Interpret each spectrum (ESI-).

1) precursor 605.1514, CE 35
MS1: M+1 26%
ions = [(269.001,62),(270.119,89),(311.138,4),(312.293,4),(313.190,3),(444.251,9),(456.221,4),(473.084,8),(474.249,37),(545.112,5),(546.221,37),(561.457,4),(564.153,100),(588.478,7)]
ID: Ion formula C28H29O15-; adduct and structure open. This scan alone may not settle the call. Some main peaks are unassigned, so the spectrum may be mixed. RT 5661 s.

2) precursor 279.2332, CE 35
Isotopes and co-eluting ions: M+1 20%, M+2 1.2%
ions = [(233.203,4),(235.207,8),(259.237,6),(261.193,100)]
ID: Tentative composition C18H31O2-. Some main peaks are unassigned, so the spectrum may be mixed. RT 5663 s.

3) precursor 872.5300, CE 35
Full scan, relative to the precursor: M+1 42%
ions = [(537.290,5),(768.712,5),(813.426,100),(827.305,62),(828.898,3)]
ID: Tentative composition C45H79NO13P-. This scan alone may not settle the call. Some main peaks are unassigned, so the spectrum may be mixed. RT 5664 s.

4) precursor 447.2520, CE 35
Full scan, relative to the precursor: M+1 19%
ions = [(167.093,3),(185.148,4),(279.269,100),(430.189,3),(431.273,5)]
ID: Formula candidates: C22H40O7P-, score 0.76. Top candidate: [M-H]- of C22H41O7P. RT 5667 s.

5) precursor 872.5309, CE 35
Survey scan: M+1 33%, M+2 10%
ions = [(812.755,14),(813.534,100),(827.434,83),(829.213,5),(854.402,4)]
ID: Tentative composition C45H79NO13P-. This scan alone may not settle the call. RT 5667 s.

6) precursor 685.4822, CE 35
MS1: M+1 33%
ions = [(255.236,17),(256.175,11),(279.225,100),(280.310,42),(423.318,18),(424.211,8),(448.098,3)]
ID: Likely CCCCCC=CCC=CCCCCCCCC(=O)OC(COC(=O)CCCCCCCCCCCCCCC)COP(=O)(O)OC or a close isomer (C38H71O8P, [M-H]-). Likely class: Glycerophospholipids. This scan alone may not settle the call. (p = 0.90). RT 5667 s.
Candidates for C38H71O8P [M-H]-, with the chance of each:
- CCCCCC=CCC=CCCCCCCCC(=O)OC(COC(=O)CCCCCCCCCCCCCCC)COP(=O)(O)OC 0.14
- CCCCCCCC=CCCCCCCCC(=O)OCC(COP(=O)(O)OC)OC(=O)CCCCCCCC=CCCCCCCC 0.05
- CCCCCCC=CCC=CCCCCCCCC(=O)OC(COC(=O)CCCCCCCCCCCCCC)COP(=O)(O)OC 0.04
- none of these 0.77

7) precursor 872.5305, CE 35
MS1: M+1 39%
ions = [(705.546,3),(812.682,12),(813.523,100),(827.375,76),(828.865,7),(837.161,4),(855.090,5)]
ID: Tentative composition C45H79NO13P-. This scan alone may not settle the call. RT 5670 s.

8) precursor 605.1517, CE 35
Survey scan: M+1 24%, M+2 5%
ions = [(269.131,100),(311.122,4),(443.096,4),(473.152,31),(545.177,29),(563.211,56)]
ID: Ion formula C28H29O15-; adduct and structure open. This scan alone may not settle the call. Some main peaks are unassigned, so the spectrum may be mixed. RT 5679 s.

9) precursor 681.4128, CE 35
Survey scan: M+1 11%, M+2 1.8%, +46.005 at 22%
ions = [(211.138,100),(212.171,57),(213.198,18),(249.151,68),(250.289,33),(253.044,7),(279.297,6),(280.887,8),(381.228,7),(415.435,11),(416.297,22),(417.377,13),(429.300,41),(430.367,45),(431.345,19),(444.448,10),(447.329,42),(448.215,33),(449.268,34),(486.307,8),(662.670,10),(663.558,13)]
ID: Formula candidates: C31H63N4O8P2-, score 0.13. RT 5683 s.

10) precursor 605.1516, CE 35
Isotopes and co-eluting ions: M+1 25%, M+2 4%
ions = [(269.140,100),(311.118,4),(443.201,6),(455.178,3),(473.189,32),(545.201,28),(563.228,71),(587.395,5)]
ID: Ion formula C28H29O15-; adduct and structure open. This scan alone may not settle the call. Some main peaks are unassigned, so the spectrum may be mixed. RT 5685 s.

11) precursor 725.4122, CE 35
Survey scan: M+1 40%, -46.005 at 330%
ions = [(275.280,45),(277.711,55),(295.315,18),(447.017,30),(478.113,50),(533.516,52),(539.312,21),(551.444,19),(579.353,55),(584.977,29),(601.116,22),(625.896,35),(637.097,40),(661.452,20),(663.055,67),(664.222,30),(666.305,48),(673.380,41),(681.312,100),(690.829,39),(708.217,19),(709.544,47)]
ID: Tentative composition C38H61O13-. Some main peaks are unassigned, so the spectrum may be mixed. RT 5698 s.

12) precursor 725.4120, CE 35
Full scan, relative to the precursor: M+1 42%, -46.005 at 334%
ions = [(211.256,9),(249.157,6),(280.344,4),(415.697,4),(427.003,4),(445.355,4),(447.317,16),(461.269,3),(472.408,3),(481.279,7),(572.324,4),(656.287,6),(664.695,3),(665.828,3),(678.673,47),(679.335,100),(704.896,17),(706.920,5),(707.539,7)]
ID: Tentative composition C38H61O13-. Some main peaks are unassigned, so the spectrum may be mixed. RT 5700 s.

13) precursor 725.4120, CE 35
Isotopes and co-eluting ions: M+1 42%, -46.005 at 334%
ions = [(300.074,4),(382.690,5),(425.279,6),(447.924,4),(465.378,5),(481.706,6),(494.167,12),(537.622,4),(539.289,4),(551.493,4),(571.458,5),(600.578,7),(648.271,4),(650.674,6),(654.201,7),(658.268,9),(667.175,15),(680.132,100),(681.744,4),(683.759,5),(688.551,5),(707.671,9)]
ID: Tentative composition C38H61O13-. Some main peaks are unassigned, so the spectrum may be mixed. RT 5700 s.

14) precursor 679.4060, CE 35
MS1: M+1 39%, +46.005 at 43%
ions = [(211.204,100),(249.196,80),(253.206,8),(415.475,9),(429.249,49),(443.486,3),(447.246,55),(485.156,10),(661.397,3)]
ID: Tentative composition C37H59O11-. Some main peaks are unassigned, so the spectrum may be mixed. RT 5712 s.

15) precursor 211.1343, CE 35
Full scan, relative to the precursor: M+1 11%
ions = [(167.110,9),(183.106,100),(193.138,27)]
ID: Tentative composition C12H19O3-. Some main peaks are unassigned, so the spectrum may be mixed. RT 5725 s.

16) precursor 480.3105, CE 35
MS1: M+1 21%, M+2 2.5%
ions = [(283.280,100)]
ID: Tentative composition C23H47NO7P-. This scan alone may not settle the call. Some main peaks are unassigned, so the spectrum may be mixed. RT 5727 s.

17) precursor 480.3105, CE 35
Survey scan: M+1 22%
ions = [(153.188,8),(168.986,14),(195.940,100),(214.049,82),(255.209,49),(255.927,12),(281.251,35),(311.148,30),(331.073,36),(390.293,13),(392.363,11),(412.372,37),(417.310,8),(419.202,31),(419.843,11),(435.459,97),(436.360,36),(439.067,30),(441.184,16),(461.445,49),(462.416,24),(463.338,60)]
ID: Tentative composition C23H47NO7P-. This scan alone may not settle the call. Some main peaks are unassigned, so the spectrum may be mixed. RT 5730 s.

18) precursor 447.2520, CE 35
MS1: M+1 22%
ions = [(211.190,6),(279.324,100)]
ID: Tentative composition C22H40O7P-. This scan alone may not settle the call. Some main peaks are unassigned, so the spectrum may be mixed. RT 5745 s.

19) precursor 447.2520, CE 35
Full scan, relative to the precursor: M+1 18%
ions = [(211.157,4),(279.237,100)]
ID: Tentative composition C22H40O7P-. RT 5750 s.

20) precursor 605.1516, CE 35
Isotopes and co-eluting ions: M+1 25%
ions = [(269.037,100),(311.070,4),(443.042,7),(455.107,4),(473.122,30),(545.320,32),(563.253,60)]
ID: Ion formula C28H29O15-; adduct and structure open. This scan alone may not settle the call. Some main peaks are unassigned, so the spectrum may be mixed. RT 5751 s.

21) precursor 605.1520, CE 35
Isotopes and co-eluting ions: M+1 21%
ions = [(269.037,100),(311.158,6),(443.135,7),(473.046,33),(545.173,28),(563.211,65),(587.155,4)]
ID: Ion formula C28H29O15-; adduct and structure open. This scan alone may not settle the call. Some main peaks are unassigned, so the spectrum may be mixed. RT 5754 s.

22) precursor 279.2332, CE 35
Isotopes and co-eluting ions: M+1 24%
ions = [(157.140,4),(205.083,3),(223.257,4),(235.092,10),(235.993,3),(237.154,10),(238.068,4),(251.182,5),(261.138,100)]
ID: Tentative composition C18H31O2-. Another ion of the same compound would help confirm this. Some main peaks are unassigned, so the spectrum may be mixed. RT 5758 s.

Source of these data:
Listed for the study as a whole: Petroselinum crispum, blank sample
Instrument: LTQ-FT (Thermo Fisher Scientific)
This injection: tissue: shoot; organism: Petroselinum crispum; cultivar: Paramount
Project: LC-MS analysis of parsley
